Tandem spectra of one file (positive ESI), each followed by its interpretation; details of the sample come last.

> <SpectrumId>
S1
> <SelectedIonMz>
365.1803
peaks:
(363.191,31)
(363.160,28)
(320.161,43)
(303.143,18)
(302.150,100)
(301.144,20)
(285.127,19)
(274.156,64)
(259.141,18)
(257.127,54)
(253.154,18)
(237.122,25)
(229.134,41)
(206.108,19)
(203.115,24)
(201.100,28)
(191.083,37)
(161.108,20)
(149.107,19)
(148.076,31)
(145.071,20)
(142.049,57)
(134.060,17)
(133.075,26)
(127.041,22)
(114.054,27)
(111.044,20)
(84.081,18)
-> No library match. No confident formula. Mass differences fit CH3NO to 320.161. Low-mass fragments fit 149.107 C9H13N2+, 84.081 C5H10N+. RT = 233 s

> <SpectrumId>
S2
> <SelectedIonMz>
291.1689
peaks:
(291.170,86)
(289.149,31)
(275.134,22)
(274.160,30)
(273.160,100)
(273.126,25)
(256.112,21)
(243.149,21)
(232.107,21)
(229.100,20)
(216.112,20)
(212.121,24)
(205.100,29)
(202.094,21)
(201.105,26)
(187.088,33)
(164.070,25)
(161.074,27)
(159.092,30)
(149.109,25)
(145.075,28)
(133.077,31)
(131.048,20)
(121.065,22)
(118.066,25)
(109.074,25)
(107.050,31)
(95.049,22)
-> Best ion formula, uncertain: C16H23N2O3+. RT = 233 s

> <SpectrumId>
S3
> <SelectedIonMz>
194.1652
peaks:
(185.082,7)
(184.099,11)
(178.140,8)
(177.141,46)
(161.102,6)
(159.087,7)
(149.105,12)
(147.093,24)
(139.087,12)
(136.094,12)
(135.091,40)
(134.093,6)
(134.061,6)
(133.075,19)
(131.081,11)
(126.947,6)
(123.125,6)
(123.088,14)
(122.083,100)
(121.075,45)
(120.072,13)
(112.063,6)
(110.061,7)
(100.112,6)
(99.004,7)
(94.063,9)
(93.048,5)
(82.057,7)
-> Ion formula C11H20N3+; adduct and structure open. A better scan would help confirm this. RT = 234 s

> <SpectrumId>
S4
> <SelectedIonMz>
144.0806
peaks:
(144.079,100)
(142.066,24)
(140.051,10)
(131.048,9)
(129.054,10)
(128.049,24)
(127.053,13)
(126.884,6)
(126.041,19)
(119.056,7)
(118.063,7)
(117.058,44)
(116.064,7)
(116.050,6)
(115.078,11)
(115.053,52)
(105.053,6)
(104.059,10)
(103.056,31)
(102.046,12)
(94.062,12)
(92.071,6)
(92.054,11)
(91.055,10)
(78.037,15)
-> Ion formula C10H10N+; adduct and structure open. A better scan would help confirm this. RT = 234 s

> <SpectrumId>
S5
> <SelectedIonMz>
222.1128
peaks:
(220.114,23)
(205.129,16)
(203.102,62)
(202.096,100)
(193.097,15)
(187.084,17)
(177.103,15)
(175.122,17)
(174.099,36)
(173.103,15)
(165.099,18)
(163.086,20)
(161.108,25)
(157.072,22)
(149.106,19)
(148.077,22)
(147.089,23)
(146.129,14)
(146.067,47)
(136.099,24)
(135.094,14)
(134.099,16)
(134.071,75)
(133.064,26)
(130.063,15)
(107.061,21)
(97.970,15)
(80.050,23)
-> Best ion formula, uncertain: C12H16NO3+. Much of the strong signal is not assigned to this ion. RT = 238 s

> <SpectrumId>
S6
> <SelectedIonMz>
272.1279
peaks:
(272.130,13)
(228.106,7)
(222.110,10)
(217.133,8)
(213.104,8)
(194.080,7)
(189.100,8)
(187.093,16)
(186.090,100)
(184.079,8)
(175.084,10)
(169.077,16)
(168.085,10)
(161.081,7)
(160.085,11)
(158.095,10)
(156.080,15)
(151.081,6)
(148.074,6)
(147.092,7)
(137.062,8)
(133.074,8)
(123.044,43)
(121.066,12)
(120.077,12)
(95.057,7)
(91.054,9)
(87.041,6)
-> Ion C16H18NO3+, likely [M+H]+ of C16H17NO3; structure open. (p = 0.85). RT = 239 s.
Peak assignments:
  91.054 C7H7+
  121.066 C8H9O+
  123.044 C7H7O2+
  156.080 C11H10N+
  186.090 C12H12NO+ (C4H6O2 lost)
  194.080 C10H12NO3+ (C6H6 lost)
  272.130 precursor

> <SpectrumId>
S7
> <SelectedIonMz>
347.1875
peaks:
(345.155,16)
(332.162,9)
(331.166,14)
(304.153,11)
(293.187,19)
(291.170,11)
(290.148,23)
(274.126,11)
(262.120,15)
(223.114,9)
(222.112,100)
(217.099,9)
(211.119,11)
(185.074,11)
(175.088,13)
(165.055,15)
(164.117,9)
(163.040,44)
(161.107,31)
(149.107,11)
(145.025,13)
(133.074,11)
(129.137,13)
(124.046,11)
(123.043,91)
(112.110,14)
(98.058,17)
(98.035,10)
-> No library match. No confident formula. Low-mass fragments fit 161.107 C10H13N2+, 149.107 C9H13N2+. RT = 239 s

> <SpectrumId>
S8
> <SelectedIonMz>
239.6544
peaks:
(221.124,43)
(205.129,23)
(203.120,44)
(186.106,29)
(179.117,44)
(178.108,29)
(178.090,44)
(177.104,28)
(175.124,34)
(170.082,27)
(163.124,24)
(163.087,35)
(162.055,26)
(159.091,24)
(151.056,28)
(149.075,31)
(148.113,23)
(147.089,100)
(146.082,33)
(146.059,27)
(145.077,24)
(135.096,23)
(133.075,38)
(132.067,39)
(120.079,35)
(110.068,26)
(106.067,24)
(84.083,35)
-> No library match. No confident formula. RT = 239 s

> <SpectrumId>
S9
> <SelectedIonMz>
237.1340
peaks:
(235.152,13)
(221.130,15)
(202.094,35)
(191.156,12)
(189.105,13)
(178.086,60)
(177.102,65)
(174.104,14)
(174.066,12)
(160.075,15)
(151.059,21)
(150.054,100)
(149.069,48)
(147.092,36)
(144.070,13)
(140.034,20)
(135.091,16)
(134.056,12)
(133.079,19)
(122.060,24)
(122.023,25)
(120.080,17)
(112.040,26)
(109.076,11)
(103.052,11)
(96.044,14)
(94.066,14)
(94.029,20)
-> Best ion formula, uncertain: C11H17N4O2+. This spectrum alone may not be enough to confirm it. (p = 0.74). RT = 240 s.
Peak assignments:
  94.029 C5H4NO+
  94.066 C6H8N+
  96.044 C5H6NO+
  109.076 C6H9N2+
  112.040 C5H6NO2+
  120.080 C8H10N+
  122.023 C6H4NO2+
  122.060 C7H8NO+
  135.091 C8H11N2+
  140.034 C4H4N4O2+•
  147.092 C9H11N2+ (C2H6N2O2 lost)
  150.054 C8H8NO2+ (C3H9N3 lost)
  160.075 C10H10NO+ (CH7N3O lost)
  174.066 C9H8N3O+ (C2H9NO lost)
  174.104 C10H12N3+ (CH5NO2 lost)
  177.102 C10H13N2O+ (CH4N2O lost)
  178.086 C10H12NO2+ (CH5N3 lost)

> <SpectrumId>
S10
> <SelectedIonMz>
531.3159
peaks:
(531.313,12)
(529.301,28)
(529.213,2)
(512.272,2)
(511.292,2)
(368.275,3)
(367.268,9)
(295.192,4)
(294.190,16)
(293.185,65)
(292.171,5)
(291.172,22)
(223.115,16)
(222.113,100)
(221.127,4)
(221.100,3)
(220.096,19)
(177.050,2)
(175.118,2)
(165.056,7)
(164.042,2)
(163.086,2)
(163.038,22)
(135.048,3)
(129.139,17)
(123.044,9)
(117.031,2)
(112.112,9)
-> Likely Kukoamine A, O=C(CCc1ccc(O)c(O)c1)NCCCNCCCCNCCCNC(=O)CCc1ccc(O)c(O)c1 (C28H42N4O6, [M+H]+). (p = 0.72). RT = 241 s.
Peak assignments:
  112.112 C7H14N+
  123.044 C7H7O2+ (*Cc1ccc(O)c(O)c1)
  129.139 C7H17N2+
  163.038 C9H7O3+
  165.056 C9H9O3+ (*C(=O)CCc1ccc(O)c(O)c1)
  220.096 C12H14NO3+
  221.127 C12H17N2O2+
  222.113 C12H16NO3+ (*CCCNC(=O)CCc1ccc(O)c(O)c1)
  291.172 C16H23N2O3+
  292.171 C20H22NO+
  293.185 C16H25N2O3+ (*CCCCNCCCNC(=O)CCc1ccc(O)c(O)c1)
  367.268 C19H35N4O3+ (*NCCCNCCCCNCCCNC(=O)CCc1ccc(O)c(O)c1)
  531.313 precursor
Possible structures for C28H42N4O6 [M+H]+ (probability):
  Kukoamine A, O=C(CCc1ccc(O)c(O)c1)NCCCNCCCCNCCCNC(=O)CCc1ccc(O)c(O)c1 0.72
  Kukoamine B, NCCCN(CCCCNCCCNC(=O)CCc1ccc(O)c(O)c1)C(=O)CCc1ccc(O)c(O)c1 0.21
  Kukoamine C, NCCCN(CCCCN(CCCN)C(=O)CCc1ccc(O)c(O)c1)C(=O)CCc1ccc(O)c(O)c1 0.03
  other 0.04

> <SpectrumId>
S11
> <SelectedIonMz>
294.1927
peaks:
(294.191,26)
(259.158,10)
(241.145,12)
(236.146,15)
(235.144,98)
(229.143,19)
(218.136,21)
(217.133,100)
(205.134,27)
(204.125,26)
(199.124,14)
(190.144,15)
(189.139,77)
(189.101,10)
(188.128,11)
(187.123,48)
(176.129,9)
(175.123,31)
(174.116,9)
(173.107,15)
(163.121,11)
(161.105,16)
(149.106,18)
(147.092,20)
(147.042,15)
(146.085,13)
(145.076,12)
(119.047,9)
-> Ion C14H24N5O2+, likely [M+H]+ of C14H23N5O2; structure open. A better scan would help confirm this. (p = 0.85). RT = 242 s.
Peak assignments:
  145.076 C9H9N2+
  147.042 C7H5N3O+•
  147.092 C9H11N2+
  173.107 C11H13N2+
  175.123 C11H15N2+
  187.123 C12H15N2+
  189.139 C12H17N2+
  199.124 C13H15N2+ (CH9N3O2 lost)
  204.125 C10H14N5+ (C4H10O2 lost)
  205.134 C12H17N2O+ (C2H7N3O lost)
  217.133 C13H17N2O+ (CH7N3O lost)
  229.143 C13H17N4+ (CH7NO2 lost)
  235.144 C13H19N2O2+ (CH5N3 lost)
  241.145 C14H17N4+ (2 H2O + NH3 lost)
  294.191 precursor

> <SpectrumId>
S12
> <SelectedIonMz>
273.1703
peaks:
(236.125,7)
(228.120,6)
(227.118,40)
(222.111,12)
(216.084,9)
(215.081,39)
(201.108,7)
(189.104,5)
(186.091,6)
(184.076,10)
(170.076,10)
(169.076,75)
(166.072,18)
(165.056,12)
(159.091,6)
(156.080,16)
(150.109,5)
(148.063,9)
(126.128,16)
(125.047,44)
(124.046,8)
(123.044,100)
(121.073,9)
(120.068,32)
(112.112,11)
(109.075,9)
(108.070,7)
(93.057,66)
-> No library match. No confident formula. Low-mass fragments fit 126.128 C8H16N+, 112.112 C7H14N+. RT = 242 s

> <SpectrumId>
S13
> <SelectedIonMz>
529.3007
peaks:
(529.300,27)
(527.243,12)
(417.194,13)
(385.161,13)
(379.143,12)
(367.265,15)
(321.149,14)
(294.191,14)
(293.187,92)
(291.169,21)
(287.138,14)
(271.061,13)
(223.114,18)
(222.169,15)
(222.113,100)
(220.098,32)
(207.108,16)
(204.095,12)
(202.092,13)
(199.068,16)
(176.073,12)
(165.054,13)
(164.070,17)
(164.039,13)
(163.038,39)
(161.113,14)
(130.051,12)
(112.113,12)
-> Ion C28H41N4O6+, likely [M+H]+ of C28H40N4O6; structure open. A better scan would help confirm this. (p = 0.90). RT = 243 s.
Peak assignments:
  112.113 C7H14N+
  130.051 C5H8NO3+
  163.038 C9H7O3+
  164.070 C9H10NO2+
  165.054 C9H9O3+
  207.108 C6H15N4O4+
  220.098 C12H14NO3+
  222.113 C12H16NO3+
  222.169 C10H24NO4+
  287.138 C16H19N2O3+
  291.169 C16H23N2O3+
  293.187 C16H25N2O3+
  321.149 C21H21O3+
  367.265 C25H35O2+
  385.161 C22H25O6+
  417.194 C26H27NO4+•
  529.300 precursor
Possible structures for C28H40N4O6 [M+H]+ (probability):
  O=C(C=Cc1ccc(O)c(O)c1)NCCCNCCCCNCCCNC(=O)CCc1ccc(O)c(O)c1 (in silico) 0.16
  other 0.84

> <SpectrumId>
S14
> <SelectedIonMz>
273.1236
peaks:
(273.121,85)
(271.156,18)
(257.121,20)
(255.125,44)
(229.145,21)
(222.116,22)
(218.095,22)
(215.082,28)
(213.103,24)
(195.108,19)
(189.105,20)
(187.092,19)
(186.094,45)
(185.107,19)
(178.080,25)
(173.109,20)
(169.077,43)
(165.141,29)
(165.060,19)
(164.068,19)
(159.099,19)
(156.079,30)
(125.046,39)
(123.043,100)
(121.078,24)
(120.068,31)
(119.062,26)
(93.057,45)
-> Best ion formula, uncertain: C15H17N2O3+. RT = 244 s

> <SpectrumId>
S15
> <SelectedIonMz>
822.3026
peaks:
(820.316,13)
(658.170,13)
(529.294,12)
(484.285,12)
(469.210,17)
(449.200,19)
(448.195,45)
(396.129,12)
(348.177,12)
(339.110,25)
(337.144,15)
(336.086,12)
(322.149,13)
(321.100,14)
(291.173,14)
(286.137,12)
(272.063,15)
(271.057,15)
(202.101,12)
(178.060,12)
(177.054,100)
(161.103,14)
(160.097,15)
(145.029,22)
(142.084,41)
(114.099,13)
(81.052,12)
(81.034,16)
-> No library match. No confident formula. Low-mass fragments fit 160.097 C7H14NO3+, 81.034 C5H5O+. RT = 244 s

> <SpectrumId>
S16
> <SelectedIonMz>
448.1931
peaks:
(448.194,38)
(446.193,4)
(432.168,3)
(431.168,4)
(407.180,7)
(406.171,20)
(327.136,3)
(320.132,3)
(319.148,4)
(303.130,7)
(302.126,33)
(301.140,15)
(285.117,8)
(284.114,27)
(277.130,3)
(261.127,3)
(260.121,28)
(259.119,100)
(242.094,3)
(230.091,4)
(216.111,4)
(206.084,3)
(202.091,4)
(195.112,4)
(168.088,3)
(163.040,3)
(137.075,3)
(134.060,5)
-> Tentatively NC1=NC2NCC(CNc3ccc(C(=O)NC(CCC(=O)O)C(=O)O)cc3)NC2C(=O)N1 (C19H25N7O6, [M+H]+). (p = 0.55). RT = 247 s.
Peak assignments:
  134.060 C8H8NO+
  406.171 C18H24N5O6+ (CH2N2 lost)
  448.194 precursor
Possible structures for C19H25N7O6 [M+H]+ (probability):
  NC1=NC2NCC(CNc3ccc(C(=O)NC(CCC(=O)O)C(=O)O)cc3)NC2C(=O)N1 0.55
  other 0.45

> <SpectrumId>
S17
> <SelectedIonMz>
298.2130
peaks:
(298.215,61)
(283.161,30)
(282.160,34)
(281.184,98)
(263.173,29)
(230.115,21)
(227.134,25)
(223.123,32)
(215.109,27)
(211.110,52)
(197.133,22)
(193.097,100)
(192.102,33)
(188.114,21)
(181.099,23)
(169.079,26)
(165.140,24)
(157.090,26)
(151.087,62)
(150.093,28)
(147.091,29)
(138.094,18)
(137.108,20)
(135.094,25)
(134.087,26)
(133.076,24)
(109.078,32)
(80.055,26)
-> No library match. Candidate ion formulas, none certain: C15H28N3O3+ (score 0.44, explains 23%). Low-mass fragments fit 165.140 C10H17N2+, 137.108 C8H13N2+. RT = 247 s

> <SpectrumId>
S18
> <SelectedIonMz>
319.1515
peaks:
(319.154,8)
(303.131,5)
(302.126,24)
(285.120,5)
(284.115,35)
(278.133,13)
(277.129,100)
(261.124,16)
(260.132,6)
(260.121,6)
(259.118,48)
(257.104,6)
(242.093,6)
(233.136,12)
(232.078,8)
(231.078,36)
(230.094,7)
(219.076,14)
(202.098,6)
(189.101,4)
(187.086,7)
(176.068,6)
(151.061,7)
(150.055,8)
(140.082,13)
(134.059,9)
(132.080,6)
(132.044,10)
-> Best ion formula, uncertain: C14H19N6O3+. A better scan would help confirm this. (p = 0.72). RT = 248 s.
Peak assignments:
  132.044 C8H6NO+
  132.080 C9H10N+
  134.059 C8H8NO+
  140.082 C6H10N3O+
  150.055 C8H8NO2+
  151.061 C6H7N4O+
  187.086 C11H11N2O+
  202.098 C11H12N3O+
  219.076 C11H11N2O3+
  230.094 C12H12N3O2+ (C2H7N3O lost)
  231.078 C12H11N2O3+ (C2H8N4 lost)
  242.093 C13H12N3O2+ (CH7N3O lost)
  257.104 C13H13N4O2+ (CH6N2O lost)
  259.118 C13H15N4O2+ (CH4N2O lost)
  277.129 C13H17N4O3+ (CH2N2 lost)
  284.115 C14H14N5O2+ (H2O + NH3 lost)
  302.126 C14H16N5O3+ (NH3 lost)
  319.154 precursor

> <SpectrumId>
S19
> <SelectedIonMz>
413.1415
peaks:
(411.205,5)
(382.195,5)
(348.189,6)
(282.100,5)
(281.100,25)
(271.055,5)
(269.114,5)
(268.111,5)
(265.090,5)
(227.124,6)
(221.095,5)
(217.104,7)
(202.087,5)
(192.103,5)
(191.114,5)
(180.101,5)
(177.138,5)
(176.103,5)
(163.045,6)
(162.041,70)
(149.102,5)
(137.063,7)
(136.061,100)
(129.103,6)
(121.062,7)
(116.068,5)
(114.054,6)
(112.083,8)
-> Likely N6-Threonylcarbamoyladenosine, CC(O)C(NC(=O)Nc1ncnc2c1ncn2C1OC(CO)C(O)C1O)C(=O)O (C15H20N6O8, [M+H]+). (p = 0.76). RT = 248 s.
Peak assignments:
  114.054 C5H8NO2+
  121.062 C3H9N2O3+
  176.103 C6H14N3O3+
  177.138 C11H17N2+
  180.101 C10H14NO2+
  191.114 C6H15N4O3+
  192.103 C11H14NO2+
  202.087 C12H12NO2+
  217.104 C6H13N6O3+
  271.055 C10H11N2O7+
  281.100 C10H13N6O4+ (*n1cnc2c(NC(=O)NC(C(=O)O)C(C)O)ncnc21)
Possible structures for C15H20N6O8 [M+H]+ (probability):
  N6-Threonylcarbamoyladenosine, CC(O)C(NC(=O)Nc1ncnc2c1ncn2C1OC(CO)C(O)C1O)C(=O)O 0.76
  CC(O)C(NC(=O)N(c1ncnc2nc[nH]c12)C1OC(CO)C(O)C1O)C(=O)O 0.05
  other 0.19

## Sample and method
Organism: Solanum tuberosum
Instrument: maXis Impact
Preparation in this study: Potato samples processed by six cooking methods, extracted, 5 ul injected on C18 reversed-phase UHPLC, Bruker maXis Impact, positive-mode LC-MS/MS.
Material: potato tuber
Strain: Mountain Rose
Treatment: Fries
Method: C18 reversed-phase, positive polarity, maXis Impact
Flesh color: Red
Title: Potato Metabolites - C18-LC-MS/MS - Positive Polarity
